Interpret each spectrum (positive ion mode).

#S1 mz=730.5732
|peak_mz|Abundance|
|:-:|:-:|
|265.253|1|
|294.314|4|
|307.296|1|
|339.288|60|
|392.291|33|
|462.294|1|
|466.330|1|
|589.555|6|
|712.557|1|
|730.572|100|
A weak lead: PE O-36:2, C41H80NO7P, [M+H]+. Confidence 0.55. Retention 7.8 min.
Fragment ions: 294.314 = C20H40N+; 339.288 = C21H39O3+; 392.291 = C20H43NO4P+; 589.555 = C39H73O3+ (loss of C2H8NO4P); 730.572 = precursor

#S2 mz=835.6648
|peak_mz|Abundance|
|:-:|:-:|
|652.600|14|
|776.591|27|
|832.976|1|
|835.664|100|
Likely the lipid SM 42:2;O2 (C47H93N2O6P, [M+Na]+). Confidence 0.82. Retention 7.8 min.
Fragment ions: 776.591 = C44H84NNaO6P+ (loss of C3H9N); 835.664 = precursor

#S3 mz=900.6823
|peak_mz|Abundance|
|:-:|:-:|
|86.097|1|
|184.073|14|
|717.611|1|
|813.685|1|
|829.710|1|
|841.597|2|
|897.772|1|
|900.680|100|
C54H95NO7P+; most likely C54H94NO7P as [M+H]+. No structure assigned. Confidence 0.81. Retention 8.0 min.
Fragment ions: 86.097 = C5H12N+; 184.073 = C5H15NO4P+; 900.680 = precursor

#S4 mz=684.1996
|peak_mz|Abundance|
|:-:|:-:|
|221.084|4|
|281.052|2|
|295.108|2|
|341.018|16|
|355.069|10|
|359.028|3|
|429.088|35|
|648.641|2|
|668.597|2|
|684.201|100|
Reads as siloxane background ion. Confidence 0.95. Retention 8.1 min.

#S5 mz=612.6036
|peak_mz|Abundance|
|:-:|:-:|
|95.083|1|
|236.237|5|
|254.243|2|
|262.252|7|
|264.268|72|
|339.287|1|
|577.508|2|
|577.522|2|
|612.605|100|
Tentative composition C42H78NO+. This ion alone may not settle the call. Confidence 0.83. Retention 8.5 min.
Fragment ions: 236.237 = C16H30N+; 262.252 = C18H32N+; 264.268 = C18H34N+; 612.605 = precursor

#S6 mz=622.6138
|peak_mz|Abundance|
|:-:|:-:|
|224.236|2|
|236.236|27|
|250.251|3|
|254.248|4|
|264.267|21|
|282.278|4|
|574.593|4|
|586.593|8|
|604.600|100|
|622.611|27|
A weak lead: Cer 40:1;O2, C40H79NO3, [M+H]+. Confidence 0.56. Retention 8.5 min.
Fragment ions: 236.236 = C16H30N+; 264.267 = C18H34N+; 574.593 = C39H76NO+ (loss of CH4O2); 586.593 = C40H76NO+ (loss of 2 H2O); 604.600 = C40H78NO2+ (loss of H2O); 622.611 = precursor

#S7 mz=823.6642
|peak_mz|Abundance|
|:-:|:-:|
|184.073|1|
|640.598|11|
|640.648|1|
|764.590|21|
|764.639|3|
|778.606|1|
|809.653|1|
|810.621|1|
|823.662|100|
C46H93N2NaO6P+; most likely C46H93N2O6P as [M+Na]+. No structure assigned. Class: Sphingolipids. Confidence 0.95. Retention 8.5 min.
Fragment ions: 764.590 = C43H84NNaO6P+ (loss of C3H9N); 823.662 = precursor

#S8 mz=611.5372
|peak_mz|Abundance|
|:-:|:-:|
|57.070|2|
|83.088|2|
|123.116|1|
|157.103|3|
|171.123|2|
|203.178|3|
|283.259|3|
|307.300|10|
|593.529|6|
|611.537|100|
Tentative composition C39H72NaO3+. A better scan would help confirm this. Confidence 0.74. Retention 8.6 min.
Fragment ions: 57.070 = C4H9+; 123.116 = C9H15+; 203.178 = C15H23+; 307.300 = C21H39O+; 593.529 = C39H70NaO2+ (loss of H2O); 611.537 = precursor

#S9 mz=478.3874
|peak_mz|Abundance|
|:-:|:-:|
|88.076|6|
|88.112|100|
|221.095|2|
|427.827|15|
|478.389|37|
Tentative composition C29H52NO4+. Confidence 0.87. Retention 8.7 min.
Fragment ions: 88.076 = C4H10NO+; 88.112 = C5H14N+; 478.389 = precursor

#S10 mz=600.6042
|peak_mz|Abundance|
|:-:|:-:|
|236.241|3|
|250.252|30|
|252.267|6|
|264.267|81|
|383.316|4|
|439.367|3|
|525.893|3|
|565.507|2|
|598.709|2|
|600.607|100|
Likely the lipid Cer 41:1;O2 (C41H81NO3, [M+H-2H2O]+). Confidence 0.80. Retention 8.7 min.
Fragment ions: 250.252 = C17H32N+; 252.267 = C17H34N+; 264.267 = C18H34N+; 600.607 = precursor

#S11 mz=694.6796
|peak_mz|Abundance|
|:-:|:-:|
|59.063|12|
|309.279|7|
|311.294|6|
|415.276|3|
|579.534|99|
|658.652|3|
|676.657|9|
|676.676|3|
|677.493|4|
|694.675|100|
Reads as inorganic or metal-containing ion. Confidence 0.80. Retention 8.7 min.

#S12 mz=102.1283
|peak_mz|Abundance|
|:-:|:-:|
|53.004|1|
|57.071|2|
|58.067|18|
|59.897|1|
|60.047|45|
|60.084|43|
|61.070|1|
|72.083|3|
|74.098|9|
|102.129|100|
Tentative composition C6H16N+. Retention 8.8 min.

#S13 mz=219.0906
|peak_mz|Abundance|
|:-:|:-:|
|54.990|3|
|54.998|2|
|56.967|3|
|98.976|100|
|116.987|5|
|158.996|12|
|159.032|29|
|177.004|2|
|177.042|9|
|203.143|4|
Reads as metal adduct ion. Confidence 0.71. Retention 8.8 min.

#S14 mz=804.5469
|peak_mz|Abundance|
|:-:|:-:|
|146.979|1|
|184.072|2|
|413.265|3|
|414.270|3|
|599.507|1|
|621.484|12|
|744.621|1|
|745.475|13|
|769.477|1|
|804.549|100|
C44H80NNaO8P+; most likely C44H80NO8P as [M+Na]+. No structure assigned. Confidence 0.72. Retention 8.8 min.
Fragment ions: 184.072 = C10H11NNaO+; 745.475 = C41H71NaO8P+ (loss of C3H9N); 804.549 = precursor

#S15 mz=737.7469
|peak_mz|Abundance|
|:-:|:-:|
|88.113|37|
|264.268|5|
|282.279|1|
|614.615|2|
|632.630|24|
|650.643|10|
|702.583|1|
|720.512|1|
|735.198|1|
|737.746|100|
By mass alone: 88.113 C5H14N+. Ranked ion formulas (unconfirmed): C47H97N2O3+ 0.44. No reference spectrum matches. Retention 8.9 min.

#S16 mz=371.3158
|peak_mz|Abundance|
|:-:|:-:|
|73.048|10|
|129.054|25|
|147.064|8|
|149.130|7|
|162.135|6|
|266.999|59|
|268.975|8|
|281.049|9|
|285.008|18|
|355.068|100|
Composition C22H43O4+; not identified further. Retention 9.1 min.

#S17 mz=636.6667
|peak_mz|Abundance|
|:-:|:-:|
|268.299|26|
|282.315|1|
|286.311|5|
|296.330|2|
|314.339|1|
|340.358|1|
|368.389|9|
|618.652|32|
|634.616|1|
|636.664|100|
Tentatively N-[(2S,3R)-3-hydroxyoctadecan-2-yl]tetracosanamide, CCCCCCCCCCCCCCCCCCCCCCCC(=O)NC(C)C(O)CCCCCCCCCCCCCCC or a related isomer (C42H85NO2, [M+H]+). Confidence 0.53. Retention 9.3 min.
Ranked candidates for C42H85NO2 [M+H]+: N-[(2S,3R)-3-hydroxyoctadecan-2-yl]tetracosanamide, CCCCCCCCCCCCCCCCCCCCCCCC(=O)NC(C)C(O)CCCCCCCCCCCCCCC (0.53); N-(1-hydroxyoctadecan-2-yl)tetracosanamide, CCCCCCCCCCCCCCCCCCCCCCCC(=O)NC(CO)CCCCCCCCCCCCCCCC (0.05); not listed (0.42)
Fragment ions: 268.299 = C18H38N+; 286.311 = C18H40NO+; 296.330 = C20H42N+; 368.389 = C24H50NO+; 618.652 = C42H84NO+ (loss of H2O); 636.664 = precursor

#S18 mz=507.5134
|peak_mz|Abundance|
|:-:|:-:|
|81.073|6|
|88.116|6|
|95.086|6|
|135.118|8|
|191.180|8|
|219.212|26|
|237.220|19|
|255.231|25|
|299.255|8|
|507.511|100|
Ranked ion formulas (unconfirmed): C34H67O2+ 0.65. Assuming C34H67O2+: fragment formulas: 255.231 C16H31O2+, 237.220 C16H29O+, 219.212 C16H27+, 191.180 C14H23+, 95.086 C7H11+. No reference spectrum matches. Retention 9.7 min.

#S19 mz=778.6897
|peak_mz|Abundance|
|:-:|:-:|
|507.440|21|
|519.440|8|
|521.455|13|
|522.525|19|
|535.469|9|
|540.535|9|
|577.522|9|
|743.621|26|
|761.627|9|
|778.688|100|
Composition C48H92NO6+; not identified further. Class: Glycerolipids. Confidence 1.00. Retention 9.7 min.
Fragment ions: 507.440 = C32H59O4+; 519.440 = C33H59O4+; 521.455 = C33H61O4+; 522.525 = C34H68NO2+; 535.469 = C34H63O4+; 540.535 = C34H70NO3+; 577.522 = C37H69O4+; 778.688 = precursor

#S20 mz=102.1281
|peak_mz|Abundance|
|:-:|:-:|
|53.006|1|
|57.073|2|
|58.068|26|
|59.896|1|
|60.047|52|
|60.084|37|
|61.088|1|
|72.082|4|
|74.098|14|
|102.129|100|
Tentative composition C6H16N+. Much of the strong signal is not assigned to this ion. Retention 9.8 min.

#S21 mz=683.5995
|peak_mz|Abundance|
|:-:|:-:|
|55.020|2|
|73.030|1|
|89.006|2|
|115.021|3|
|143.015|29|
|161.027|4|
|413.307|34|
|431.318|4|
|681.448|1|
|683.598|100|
Tentatively octadecyl 3-(3-octadecoxy-3-oxopropyl)sulfanylpropanoate, CCCCCCCCCCCCCCCCCCOC(=O)CCSCCC(=O)OCCCCCCCCCCCCCCCCCC or a related isomer (C42H82O4S, [M+H]+). Confidence 0.62. Retention 10.0 min.
Ranked candidates for C42H82O4S [M+H]+: octadecyl 3-(3-octadecoxy-3-oxopropyl)sulfanylpropanoate, CCCCCCCCCCCCCCCCCCOC(=O)CCSCCC(=O)OCCCCCCCCCCCCCCCCCC (0.62); not listed (0.38)
Fragment ions: 89.006 = C3H5OS+; 115.021 = C5H7OS+; 143.015 = C6H7O2S+; 161.027 = C6H9O3S+; 413.307 = C24H45O3S+; 431.318 = C24H47O4S+; 683.598 = precursor

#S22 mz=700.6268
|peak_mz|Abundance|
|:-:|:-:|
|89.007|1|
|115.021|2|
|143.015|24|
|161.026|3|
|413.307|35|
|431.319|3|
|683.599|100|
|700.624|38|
Tentatively octadecyl 3-(3-octadecoxy-3-oxopropyl)sulfanylpropanoate, CCCCCCCCCCCCCCCCCCOC(=O)CCSCCC(=O)OCCCCCCCCCCCCCCCCCC or a related isomer (C42H82O4S, [M+NH4]+). Confidence 0.52. Retention 10.0 min.
Ranked candidates for C42H82O4S [M+NH4]+: octadecyl 3-(3-octadecoxy-3-oxopropyl)sulfanylpropanoate, CCCCCCCCCCCCCCCCCCOC(=O)CCSCCC(=O)OCCCCCCCCCCCCCCCCCC (0.52); CC(C)CCCCCCCCCCCCCCCOC(=O)CCSCCC(=O)OCCCCCCCCCCCCCCCC(C)C (0.11); not listed (0.37)
Fragment ions: 143.015 = C6H7O2S+; 683.599 = C42H83O4S+ (loss of NH3); 700.624 = precursor

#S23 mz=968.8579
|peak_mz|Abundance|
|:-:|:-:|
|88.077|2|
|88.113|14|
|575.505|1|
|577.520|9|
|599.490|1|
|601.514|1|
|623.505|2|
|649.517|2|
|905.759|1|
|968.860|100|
Tentative composition C62H114NO6+. A better scan would help confirm this. Confidence 0.75. Retention 10.3 min.
Fragment ions: 575.505 = C37H67O4+; 577.520 = C37H69O4+; 601.514 = C39H69O4+; 968.860 = precursor

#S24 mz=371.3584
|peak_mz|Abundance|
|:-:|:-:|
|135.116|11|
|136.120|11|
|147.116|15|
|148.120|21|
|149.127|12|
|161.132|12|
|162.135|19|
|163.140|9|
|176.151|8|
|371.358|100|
Tentative composition C27H45+. The selected precursor is its M+2 isotope peak. Retention 10.7 min.

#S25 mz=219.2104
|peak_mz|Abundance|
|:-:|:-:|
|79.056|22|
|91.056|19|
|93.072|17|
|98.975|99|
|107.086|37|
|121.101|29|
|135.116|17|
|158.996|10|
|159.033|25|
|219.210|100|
Tentative composition C16H27+. This spectrum alone may not be enough to confirm it. Retention 10.7 min.

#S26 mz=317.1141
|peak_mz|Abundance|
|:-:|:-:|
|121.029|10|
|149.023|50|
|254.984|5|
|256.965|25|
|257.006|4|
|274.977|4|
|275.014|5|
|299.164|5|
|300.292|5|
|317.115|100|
Tentatively Dibutyl phthalate, CCCCOC(=O)c1ccccc1C(=O)OCCCC or a related isomer (C16H22O4, [M+K]+). Confidence 0.65. Retention 11.4 min.
Ranked candidates for C16H22O4 [M+K]+: Dibutyl phthalate, CCCCOC(=O)c1ccccc1C(=O)OCCCC (0.65); not listed (0.35)
Fragment ions: 121.029 = C7H5O2+ (loss of C9H17KO2); 149.023 = C8H5O3+ (loss of C8H17KO); 317.115 = precursor

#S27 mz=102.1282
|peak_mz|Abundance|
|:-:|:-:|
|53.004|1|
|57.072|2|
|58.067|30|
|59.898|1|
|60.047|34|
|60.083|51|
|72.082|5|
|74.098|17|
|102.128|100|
Tentative composition C6H16N+. Retention 11.7 min.

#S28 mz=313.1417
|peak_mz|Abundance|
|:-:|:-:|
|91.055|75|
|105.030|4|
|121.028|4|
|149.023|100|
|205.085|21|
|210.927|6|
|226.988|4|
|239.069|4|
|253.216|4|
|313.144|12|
[M+H]+ of C19H20O4; probably Benzyl butyl phthalate, CCCCOC(=O)c1ccccc1C(=O)OCc1ccccc1 or a near isomer. Class: Benzene and substituted derivatives. Confidence 0.80. Retention 11.7 min.
Ranked candidates for C19H20O4 [M+H]+: Benzyl butyl phthalate, CCCCOC(=O)c1ccccc1C(=O)OCc1ccccc1 (0.44); not listed (0.56)
Fragment ions: 91.055 = C7H7+; 149.023 = C8H5O3+ (loss of C11H16O); 205.085 = C12H13O3+ (loss of C7H8O); 239.069 = C15H11O3+ (loss of C4H10O); 313.144 = precursor

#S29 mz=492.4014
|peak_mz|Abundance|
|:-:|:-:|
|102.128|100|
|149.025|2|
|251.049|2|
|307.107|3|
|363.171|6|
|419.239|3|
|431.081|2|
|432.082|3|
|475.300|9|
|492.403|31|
Tentative composition C30H54NO4+. A better scan would help confirm this. Confidence 0.73. Retention 11.7 min.

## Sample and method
Species: Homo sapiens
Preparation in this study: Serum lipid extraction.
Sample metadata: material: serum; clinical group: secondary progressive multiple sclerosis; method: LC-QTOF positive mode
Study: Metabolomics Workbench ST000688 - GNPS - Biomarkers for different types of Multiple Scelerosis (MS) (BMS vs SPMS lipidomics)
